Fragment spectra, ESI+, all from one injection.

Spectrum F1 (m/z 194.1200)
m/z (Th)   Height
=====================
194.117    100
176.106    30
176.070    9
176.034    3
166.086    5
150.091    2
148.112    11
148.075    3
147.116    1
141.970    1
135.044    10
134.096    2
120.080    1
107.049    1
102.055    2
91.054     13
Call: Ion C11H16NO2+, likely [M+H]+ of C11H15NO2; structure open. Observed at 1.9 min.
Assigned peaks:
194.117 = C11H16NO2+ (precursor)
176.106 = C11H14NO+ (loss of H2O)
166.086 = C9H12NO2+ (loss of C2H4)
150.091 = C9H12NO+ (loss of C2H4O)
148.112 = C10H14N+ (loss of CH2O2)
148.075 = C9H10NO+ (loss of C2H6O)
135.044 = C8H7O2+ (loss of C3H9N)
134.096 = C9H12N+ (loss of C2H4O2)
102.055 = C4H8NO2+ (loss of C7H8)
91.054 = C7H7+ (loss of C4H9NO2)

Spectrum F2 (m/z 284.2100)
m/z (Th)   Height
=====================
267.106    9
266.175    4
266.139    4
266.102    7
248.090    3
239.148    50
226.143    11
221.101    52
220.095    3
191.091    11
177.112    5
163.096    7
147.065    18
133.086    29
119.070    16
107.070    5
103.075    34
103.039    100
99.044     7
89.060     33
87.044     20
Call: Formula: undetermined. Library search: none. Observed at 1.9 min.

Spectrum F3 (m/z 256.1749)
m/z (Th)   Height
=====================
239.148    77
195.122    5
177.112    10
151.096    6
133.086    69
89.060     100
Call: [M+NH4]+ of C10H22O6; best candidate, uncertain: pentaethylene glycol, OCCOCCOCCOCCOCCO. Likely class: Organooxygen compounds. Observed at 1.9 min.
Candidates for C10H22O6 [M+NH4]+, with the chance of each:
pentaethylene glycol, OCCOCCOCCOCCOCCO, p=51%
other, p=49%
Assigned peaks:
239.148 = C10H23O6+ (loss of NH3)
195.122 = C8H19O5+ (loss of C2H7NO)
177.112 = C8H17O4+ (loss of C2H9NO2)
151.096 = C6H15O4+ (loss of C4H11NO2)
89.060 = C4H9O2+ (loss of C6H17NO4)

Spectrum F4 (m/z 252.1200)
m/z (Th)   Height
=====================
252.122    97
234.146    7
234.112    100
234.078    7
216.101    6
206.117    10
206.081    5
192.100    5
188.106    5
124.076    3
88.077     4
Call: Best ion formula, uncertain: C13H18NO4+. Observed at 1.8 min.
Assigned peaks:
252.122 = C13H18NO4+ (precursor)
234.112 = C13H16NO3+ (loss of H2O)
216.101 = C13H14NO2+ (loss of 2 H2O)
206.117 = C12H16NO2+ (loss of CH2O2)
206.081 = C11H12NO3+ (loss of C2H6O)
188.106 = C12H14NO+ (loss of CH2O2 + H2O)

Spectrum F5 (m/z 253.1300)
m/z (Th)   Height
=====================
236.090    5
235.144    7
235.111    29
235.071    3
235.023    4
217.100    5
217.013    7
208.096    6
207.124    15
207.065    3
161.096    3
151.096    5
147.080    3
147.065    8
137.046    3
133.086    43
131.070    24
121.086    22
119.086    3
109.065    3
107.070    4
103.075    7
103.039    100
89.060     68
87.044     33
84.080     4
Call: Neutral losses: CH2O2 to 207.124. Small ions: 147.065 C6H11O4+, 131.070 C6H11O3+, 103.075 C5H11O2+, 103.039 C4H7O3+, 89.060 C4H9O2+, 87.044 C4H7O2+. Formula: undetermined. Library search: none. Observed at 2.0 min.

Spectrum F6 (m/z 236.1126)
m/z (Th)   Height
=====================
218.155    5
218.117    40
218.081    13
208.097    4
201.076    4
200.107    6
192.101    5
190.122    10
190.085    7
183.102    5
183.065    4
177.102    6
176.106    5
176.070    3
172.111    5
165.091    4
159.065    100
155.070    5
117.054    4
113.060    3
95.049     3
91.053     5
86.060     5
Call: [M+NH4]+ of C9H14O6, probably triacetin, CC(=O)OCC(COC(C)=O)OC(C)=O. Observed at 2.0 min.
Candidates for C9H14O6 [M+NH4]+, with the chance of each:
triacetin, CC(=O)OCC(COC(C)=O)OC(C)=O, p=78%
1,1-diacetyloxypropan-2-yl acetate, CC(=O)OC(C)C(OC(C)=O)OC(C)=O, p=4%
other, p=18%
Assigned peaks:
183.065 = C9H11O4+ (loss of 2 H2O + NH3)
159.065 = C7H11O4+ (loss of C2H7NO2)
155.070 = C8H11O3+ (loss of CH7NO3)
91.053 = C7H7+ (loss of C2H11NO6)

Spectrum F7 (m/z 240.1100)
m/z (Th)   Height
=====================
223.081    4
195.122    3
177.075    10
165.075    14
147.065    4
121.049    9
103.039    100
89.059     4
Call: Small ions: 103.039 C4H7O3+. Formula: undetermined. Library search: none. Observed at 1.8 min.

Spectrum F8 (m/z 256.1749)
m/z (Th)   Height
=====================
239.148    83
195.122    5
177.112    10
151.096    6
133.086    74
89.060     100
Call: [M+NH4]+ of C10H22O6; best candidate, uncertain: pentaethylene glycol, OCCOCCOCCOCCOCCO. Likely class: Organooxygen compounds. Observed at 1.9 min.
Candidates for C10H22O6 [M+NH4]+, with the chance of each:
pentaethylene glycol, OCCOCCOCCOCCOCCO, p=51%
other, p=49%
Assigned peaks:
239.148 = C10H23O6+ (loss of NH3)
195.122 = C8H19O5+ (loss of C2H7NO)
177.112 = C8H17O4+ (loss of C2H9NO2)
151.096 = C6H15O4+ (loss of C4H11NO2)
89.060 = C4H9O2+ (loss of C6H17NO4)

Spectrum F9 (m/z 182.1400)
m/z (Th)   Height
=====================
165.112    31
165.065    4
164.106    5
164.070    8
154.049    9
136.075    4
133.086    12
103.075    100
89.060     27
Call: Small ions: 165.112 C7H17O4+. Formula: undetermined. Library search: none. Observed at 1.8 min.

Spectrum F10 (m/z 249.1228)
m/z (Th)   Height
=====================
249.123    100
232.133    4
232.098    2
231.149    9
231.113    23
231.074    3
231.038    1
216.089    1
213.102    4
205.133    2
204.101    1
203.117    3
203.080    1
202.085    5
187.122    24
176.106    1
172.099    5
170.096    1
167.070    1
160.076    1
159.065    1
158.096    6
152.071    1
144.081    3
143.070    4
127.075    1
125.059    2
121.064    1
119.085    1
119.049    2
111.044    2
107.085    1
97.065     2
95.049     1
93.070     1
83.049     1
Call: Ion C13H17N2O3+, likely [M+H]+ of C13H16N2O3; structure open. This scan alone may not settle the call. Observed at 1.9 min.
Assigned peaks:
249.123 = C13H17N2O3+ (precursor)
231.113 = C13H15N2O2+ (loss of H2O)
213.102 = C13H13N2O+ (loss of 2 H2O)
205.133 = C12H17N2O+ (loss of CO2)
204.101 = C12H14NO2+ (loss of CH3NO)
203.117 = C12H15N2O+ (loss of CH2O2)
203.080 = C11H11N2O2+ (loss of C2H6O)
202.085 = C12H12NO2+ (loss of CH5NO)
187.122 = C12H15N2+ (loss of CH2O3)
172.099 = C11H12N2+•
170.096 = C12H12N+ (loss of CH5NO3)
167.070 = C9H11O3+ (loss of C4H6N2)
160.076 = C10H10NO+ (loss of C3H7NO2)
158.096 = C11H12N+ (loss of C2H5NO3)
152.071 = C8H10NO2+ (loss of C5H7NO)
144.081 = C10H10N+ (loss of C3H7NO3)
143.070 = C7H11O3+ (loss of C6H6N2)
127.075 = C7H11O2+ (loss of C6H6N2O)
125.059 = C7H9O2+ (loss of C6H8N2O)
119.049 = C8H7O+ (loss of C5H10N2O2)
111.044 = C6H7O2+ (loss of C7H10N2O)
107.085 = C8H11+ (loss of C5H6N2O3)
97.065 = C6H9O+ (loss of C7H8N2O2)
95.049 = C6H7O+ (loss of C7H10N2O2)
93.070 = C7H9+ (loss of C6H8N2O3)
83.049 = C5H7O+ (loss of C8H10N2O2)

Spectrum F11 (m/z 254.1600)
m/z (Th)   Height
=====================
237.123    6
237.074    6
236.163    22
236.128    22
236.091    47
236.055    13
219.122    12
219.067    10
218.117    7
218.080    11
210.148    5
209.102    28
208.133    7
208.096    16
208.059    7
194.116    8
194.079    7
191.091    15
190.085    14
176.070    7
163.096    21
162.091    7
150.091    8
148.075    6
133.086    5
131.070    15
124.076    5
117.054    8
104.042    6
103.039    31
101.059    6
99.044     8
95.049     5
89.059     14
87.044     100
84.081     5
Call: Ion C10H24NO6+, likely [M+NH4]+ of C10H20O6; structure open. Observed at 1.9 min.
Assigned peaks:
219.122 = C10H19O5+ (loss of H2O + NH3)
209.102 = C8H17O6+ (loss of C2H7N)
191.091 = C8H15O5+ (loss of C2H9NO)
163.096 = C7H15O4+ (loss of C3H9NO2)
150.091 = C9H12NO+ (loss of CH12O5)
131.070 = C6H11O3+ (loss of C4H13NO3)
117.054 = C5H9O3+ (loss of C5H15NO3)
103.039 = C4H7O3+ (loss of C6H17NO3)
101.059 = C5H9O2+ (loss of C5H15NO4)
99.044 = C5H7O2+ (loss of C5H17NO4)
95.049 = C6H7O+ (loss of C4H17NO5)
89.059 = C4H9O2+ (loss of C6H15NO4)
87.044 = C4H7O2+ (loss of C6H17NO4)

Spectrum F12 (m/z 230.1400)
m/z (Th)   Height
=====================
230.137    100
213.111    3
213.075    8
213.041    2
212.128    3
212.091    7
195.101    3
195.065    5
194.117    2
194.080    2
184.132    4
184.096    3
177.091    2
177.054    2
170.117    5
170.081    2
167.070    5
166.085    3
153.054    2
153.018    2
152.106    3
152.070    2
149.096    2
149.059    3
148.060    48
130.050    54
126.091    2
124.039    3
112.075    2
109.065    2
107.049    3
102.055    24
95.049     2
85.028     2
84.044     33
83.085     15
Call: Small ions: 170.117 C9H16NO2+, 148.060 C5H10NO4+, 130.050 C5H8NO3+, 102.055 C4H8NO2+, 84.044 C4H6NO+, 83.085 C6H11+. Formula: undetermined. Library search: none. Observed at 1.8 min.

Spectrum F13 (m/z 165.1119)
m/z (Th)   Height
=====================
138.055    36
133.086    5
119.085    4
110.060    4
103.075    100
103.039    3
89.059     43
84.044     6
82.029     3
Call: [M+H]+ of C7H16O4, probably Triethylene glycol monomethyl ether, COCCOCCOCCO. Likely class: Organooxygen compounds. Observed at 1.8 min.
Candidates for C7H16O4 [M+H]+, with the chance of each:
Triethylene glycol monomethyl ether, COCCOCCOCCO, p=75%
other, p=25%
Assigned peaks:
103.075 = C5H11O2+ (*CCOCCOC)
89.059 = C4H9O2+ (loss of C3H8O2)

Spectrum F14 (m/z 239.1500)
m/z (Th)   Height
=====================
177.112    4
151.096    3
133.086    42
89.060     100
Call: Small ions: 89.060 C4H9O2+. Formula: undetermined. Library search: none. Observed at 1.8 min.

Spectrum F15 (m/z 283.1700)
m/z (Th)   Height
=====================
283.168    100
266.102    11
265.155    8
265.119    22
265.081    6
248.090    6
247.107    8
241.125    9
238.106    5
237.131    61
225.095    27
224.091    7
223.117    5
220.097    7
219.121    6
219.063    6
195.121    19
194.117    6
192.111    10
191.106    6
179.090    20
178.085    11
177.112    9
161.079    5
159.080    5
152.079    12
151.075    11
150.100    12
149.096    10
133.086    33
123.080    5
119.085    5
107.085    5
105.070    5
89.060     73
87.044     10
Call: Small ions: 151.075 C9H11O2+, 149.096 C10H13O+, 123.080 C8H11O+, 119.085 C9H11+, 107.085 C8H11+, 105.070 C8H9+, 89.060 C4H9O2+, 87.044 C4H7O2+. Formula: undetermined. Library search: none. Observed at 2.0 min.

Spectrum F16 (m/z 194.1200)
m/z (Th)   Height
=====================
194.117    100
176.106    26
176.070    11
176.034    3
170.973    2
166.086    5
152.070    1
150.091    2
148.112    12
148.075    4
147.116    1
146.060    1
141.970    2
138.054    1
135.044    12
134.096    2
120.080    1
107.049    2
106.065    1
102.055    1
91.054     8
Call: Ion C11H16NO2+, likely [M+H]+ of C11H15NO2; structure open. Observed at 1.8 min.
Assigned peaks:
194.117 = C11H16NO2+ (precursor)
176.106 = C11H14NO+ (loss of H2O)
166.086 = C9H12NO2+ (loss of C2H4)
152.070 = C8H10NO2+ (loss of C3H6)
150.091 = C9H12NO+ (loss of C2H4O)
148.112 = C10H14N+ (loss of CH2O2)
148.075 = C9H10NO+ (loss of C2H6O)
138.054 = C7H8NO2+ (loss of C4H8)
135.044 = C8H7O2+ (loss of C3H9N)
134.096 = C9H12N+ (loss of C2H4O2)
107.049 = C7H7O+ (loss of C4H9NO)
91.054 = C7H7+ (loss of C4H9NO2)
